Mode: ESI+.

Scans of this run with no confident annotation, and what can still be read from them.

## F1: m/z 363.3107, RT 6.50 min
{"m_z": [85.1011, 89.0598, 90.0639, 95.0866, 99.1148, 100.1227, 107.0700, 113.1319, 127.1488, 133.0851, 134.0905, 151.0928, 169.1989, 177.1121, 195.1232, 196.1264, 213.2204, 257.2468, 258.2519, 275.2522, 363.3112], "abundance": [1589, 9999, 869, 255, 432, 332, 604, 592, 404, 5620, 515, 925, 742, 2148, 7157, 592, 581, 886, 327, 227, 9521], "ion": ["C6H13+", "", "", "", "", "", "C4H11O3+", "C8H17+", "C9H19+", "", "", "", "", "", "C8H19O5+", "", "C14H29O+", "C16H33O2+", "", "", "C20H43O5+ precursor"]}
Assignment: Tentatively 3,6,9,12-Tetraoxatetracosan-1-ol, CCCCCCCCCCCCOCCOCCOCCOCCO or a related isomer (C20H42O5, [M+H]+). Likely class: Organooxygen compounds. (p = 0.58).
Chance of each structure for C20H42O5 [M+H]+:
  3,6,9,12-Tetraoxatetracosan-1-ol, CCCCCCCCCCCCOCCOCCOCCOCCO 41%
  other 59%

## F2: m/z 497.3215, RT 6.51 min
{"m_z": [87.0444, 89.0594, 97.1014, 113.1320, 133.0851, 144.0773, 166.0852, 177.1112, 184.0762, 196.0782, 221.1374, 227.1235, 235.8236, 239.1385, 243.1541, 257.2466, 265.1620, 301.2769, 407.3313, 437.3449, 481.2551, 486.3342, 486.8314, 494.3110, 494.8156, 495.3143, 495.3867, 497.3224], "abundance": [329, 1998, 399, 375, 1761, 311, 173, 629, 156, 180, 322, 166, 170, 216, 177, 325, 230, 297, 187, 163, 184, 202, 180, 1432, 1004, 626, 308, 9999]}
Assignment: Fragments with one fitting formula: 113.1320 C8H17+, 97.1014 C7H13+, 89.0594 C4H9O2+, 87.0444 C4H7O2+.

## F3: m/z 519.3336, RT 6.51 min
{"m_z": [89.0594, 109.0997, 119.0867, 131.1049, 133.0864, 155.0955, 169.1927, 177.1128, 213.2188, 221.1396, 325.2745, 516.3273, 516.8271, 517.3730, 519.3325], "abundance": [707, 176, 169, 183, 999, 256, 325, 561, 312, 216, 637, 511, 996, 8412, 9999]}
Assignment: Fragments with one fitting formula: 133.0864 C6H13O3+, 89.0594 C4H9O2+.

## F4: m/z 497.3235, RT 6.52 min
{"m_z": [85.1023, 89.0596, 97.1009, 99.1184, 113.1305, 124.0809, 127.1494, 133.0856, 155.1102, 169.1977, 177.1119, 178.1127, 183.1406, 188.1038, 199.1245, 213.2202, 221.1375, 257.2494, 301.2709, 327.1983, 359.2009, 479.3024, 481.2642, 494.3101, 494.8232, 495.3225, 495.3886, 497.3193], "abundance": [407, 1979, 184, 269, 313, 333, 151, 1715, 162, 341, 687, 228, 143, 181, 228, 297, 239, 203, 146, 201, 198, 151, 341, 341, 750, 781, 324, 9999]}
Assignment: Fragments with one fitting formula: 133.0856 C6H13O3+, 97.1009 C7H13+, 89.0596 C4H9O2+.

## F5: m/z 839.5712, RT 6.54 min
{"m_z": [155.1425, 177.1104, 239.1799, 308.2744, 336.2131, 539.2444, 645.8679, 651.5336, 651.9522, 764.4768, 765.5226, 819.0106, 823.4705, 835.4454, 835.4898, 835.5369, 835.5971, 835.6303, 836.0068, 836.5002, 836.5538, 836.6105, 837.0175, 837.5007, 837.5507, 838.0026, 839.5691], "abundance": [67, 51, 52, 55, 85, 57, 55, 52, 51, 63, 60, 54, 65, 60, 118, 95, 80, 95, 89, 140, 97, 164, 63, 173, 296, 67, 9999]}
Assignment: Ion formula probably C41H84NaO15+. This ion alone may not settle the call.

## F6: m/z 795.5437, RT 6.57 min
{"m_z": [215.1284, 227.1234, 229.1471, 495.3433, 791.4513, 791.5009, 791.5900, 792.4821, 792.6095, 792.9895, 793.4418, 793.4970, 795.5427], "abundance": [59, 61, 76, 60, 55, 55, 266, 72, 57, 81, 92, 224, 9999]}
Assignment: Ion formula probably C39H80NaO14+. This ion alone may not settle the call.

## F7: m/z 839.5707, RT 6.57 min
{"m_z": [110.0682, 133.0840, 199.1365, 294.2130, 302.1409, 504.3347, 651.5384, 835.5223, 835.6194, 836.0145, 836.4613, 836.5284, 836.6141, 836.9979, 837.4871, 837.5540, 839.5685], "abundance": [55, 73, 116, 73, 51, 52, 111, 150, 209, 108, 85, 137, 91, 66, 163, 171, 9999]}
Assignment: Ion formula probably C41H84NaO15+. This ion alone may not settle the call.

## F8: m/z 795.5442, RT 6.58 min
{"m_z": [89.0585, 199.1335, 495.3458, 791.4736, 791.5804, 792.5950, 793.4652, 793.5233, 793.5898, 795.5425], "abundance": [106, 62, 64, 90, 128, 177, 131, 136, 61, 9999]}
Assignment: Ion formula probably C39H80NaO14+. This ion alone may not settle the call.

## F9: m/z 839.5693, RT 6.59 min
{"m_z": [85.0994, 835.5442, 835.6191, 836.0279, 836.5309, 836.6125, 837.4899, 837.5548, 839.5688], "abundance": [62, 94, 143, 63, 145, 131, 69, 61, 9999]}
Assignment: Ion formula probably C41H84NaO15+. This ion alone may not settle the call.

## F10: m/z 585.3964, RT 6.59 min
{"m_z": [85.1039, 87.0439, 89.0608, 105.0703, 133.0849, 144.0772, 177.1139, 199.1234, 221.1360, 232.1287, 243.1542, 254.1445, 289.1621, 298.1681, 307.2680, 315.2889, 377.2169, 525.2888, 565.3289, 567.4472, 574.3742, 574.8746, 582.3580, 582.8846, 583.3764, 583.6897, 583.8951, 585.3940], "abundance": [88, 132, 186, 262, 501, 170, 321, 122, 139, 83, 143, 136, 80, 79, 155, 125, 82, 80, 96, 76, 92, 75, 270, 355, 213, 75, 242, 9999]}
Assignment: Ion formula probably C30H58NaO9+. The call may need more than this one scan.

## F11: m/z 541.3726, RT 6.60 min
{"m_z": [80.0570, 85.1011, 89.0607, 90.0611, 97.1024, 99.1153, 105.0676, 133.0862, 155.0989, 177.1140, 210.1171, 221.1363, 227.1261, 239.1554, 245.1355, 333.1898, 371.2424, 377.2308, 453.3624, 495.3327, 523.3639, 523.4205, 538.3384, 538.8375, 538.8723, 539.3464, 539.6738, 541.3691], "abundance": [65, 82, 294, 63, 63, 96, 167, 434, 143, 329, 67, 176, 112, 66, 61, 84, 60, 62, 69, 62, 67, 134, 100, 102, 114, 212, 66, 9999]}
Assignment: Fragments with one fitting formula: 133.0862 C6H13O3+, 85.1011 C6H13+.

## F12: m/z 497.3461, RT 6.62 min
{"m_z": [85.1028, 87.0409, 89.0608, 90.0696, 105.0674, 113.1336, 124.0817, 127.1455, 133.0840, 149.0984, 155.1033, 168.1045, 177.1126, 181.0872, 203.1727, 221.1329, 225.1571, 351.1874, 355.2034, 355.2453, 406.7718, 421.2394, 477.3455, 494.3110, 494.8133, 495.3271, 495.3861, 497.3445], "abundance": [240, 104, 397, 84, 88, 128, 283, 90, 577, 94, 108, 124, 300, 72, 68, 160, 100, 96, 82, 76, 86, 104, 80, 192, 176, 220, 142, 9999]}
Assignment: Ion formula probably C28H49O7+. A better scan would help confirm this.

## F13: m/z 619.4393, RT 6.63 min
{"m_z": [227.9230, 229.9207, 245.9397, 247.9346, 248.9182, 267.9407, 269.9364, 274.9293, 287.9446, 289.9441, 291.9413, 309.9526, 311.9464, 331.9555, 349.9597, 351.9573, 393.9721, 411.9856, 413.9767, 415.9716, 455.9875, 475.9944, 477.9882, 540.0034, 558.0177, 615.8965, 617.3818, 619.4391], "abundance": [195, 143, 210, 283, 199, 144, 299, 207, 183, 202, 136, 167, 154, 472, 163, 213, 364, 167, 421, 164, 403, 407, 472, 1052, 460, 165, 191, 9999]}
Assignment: The ion is C31H64NaO10+. This ion alone may not settle the call.

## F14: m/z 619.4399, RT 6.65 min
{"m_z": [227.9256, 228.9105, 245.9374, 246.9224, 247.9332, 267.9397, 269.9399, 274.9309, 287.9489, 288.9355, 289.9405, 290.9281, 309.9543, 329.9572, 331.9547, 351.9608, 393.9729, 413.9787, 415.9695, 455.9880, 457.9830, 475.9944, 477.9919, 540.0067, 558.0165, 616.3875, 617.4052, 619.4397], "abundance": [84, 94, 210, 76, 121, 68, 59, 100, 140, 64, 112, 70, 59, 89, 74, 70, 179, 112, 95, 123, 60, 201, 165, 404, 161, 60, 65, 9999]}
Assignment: The ion is C31H64NaO10+. This ion alone may not settle the call.

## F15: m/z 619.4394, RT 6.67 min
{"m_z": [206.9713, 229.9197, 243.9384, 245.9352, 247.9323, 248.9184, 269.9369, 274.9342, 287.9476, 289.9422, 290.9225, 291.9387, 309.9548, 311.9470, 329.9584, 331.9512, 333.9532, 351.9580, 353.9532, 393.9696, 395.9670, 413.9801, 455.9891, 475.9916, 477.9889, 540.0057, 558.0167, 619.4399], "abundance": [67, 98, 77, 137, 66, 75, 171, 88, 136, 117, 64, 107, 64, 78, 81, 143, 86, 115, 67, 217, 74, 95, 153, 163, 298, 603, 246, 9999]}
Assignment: The ion is C31H64NaO10+. This ion alone may not settle the call.

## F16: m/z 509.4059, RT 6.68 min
{"m_z": [85.1021, 89.0597, 99.1145, 111.1166, 113.1328, 117.0927, 127.1544, 131.0695, 133.0850, 134.0889, 146.0912, 169.1954, 175.1291, 177.1118, 213.2176, 221.1403, 257.2521, 265.1683, 283.1741, 301.2715, 302.2744, 327.2025, 328.2021, 403.3395, 451.3606, 490.8033, 506.3296, 509.4086], "abundance": [3647, 9867, 2116, 1808, 977, 782, 1124, 1205, 9999, 1498, 1058, 3225, 961, 9037, 1694, 1564, 4885, 1124, 1254, 3176, 1319, 9267, 1645, 847, 896, 798, 896, 3012], "ion": ["C6H13+", "", "", "C8H15+", "C8H17+", "", "", "C6H11O3+", "", "", "", "C12H25+", "", "", "", "", "", "", "C12H27O7+", "", "", "C14H31O8+", "", "C23H47O5+", "C24H51O7+", "", "", "C27H57O8+ precursor"]}
Assignment: Ion C27H57O8+, likely [M+H]+ of C27H56O8; structure open. Likely class: Organooxygen compounds. (p = 0.75).
Chance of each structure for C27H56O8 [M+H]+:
  CCCCCCCCCCCCCOCCOCCOCCOCCOCCOCCOCCO 38%
  other 62%

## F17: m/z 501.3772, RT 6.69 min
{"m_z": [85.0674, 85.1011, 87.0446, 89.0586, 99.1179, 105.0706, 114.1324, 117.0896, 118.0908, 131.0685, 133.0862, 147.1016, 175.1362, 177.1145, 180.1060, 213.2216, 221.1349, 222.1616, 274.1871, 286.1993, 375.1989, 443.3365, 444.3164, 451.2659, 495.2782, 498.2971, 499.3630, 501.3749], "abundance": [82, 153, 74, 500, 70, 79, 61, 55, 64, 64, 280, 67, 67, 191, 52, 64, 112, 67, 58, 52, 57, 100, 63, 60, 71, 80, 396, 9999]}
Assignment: Ion formula probably C26H54NaO7+. A better scan would help confirm this.

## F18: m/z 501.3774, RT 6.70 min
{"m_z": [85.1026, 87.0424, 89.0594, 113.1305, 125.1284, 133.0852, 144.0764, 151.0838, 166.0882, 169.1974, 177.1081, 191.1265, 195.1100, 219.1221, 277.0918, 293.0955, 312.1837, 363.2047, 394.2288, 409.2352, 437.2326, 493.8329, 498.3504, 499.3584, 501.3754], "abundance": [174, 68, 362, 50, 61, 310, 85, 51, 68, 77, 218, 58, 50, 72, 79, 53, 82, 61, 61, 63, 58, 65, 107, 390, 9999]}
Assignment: Ion formula probably C26H54NaO7+. A better scan would help confirm this.

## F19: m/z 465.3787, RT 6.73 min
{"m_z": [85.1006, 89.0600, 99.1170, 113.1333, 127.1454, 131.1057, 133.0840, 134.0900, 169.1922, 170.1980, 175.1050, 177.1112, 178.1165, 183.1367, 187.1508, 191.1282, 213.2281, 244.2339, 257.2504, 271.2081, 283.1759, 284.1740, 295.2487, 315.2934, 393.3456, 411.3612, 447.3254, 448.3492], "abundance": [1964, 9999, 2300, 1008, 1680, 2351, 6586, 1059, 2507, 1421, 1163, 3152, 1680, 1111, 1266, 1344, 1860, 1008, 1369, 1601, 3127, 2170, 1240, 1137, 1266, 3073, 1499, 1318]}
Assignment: Ion formula probably C25H53O7+.
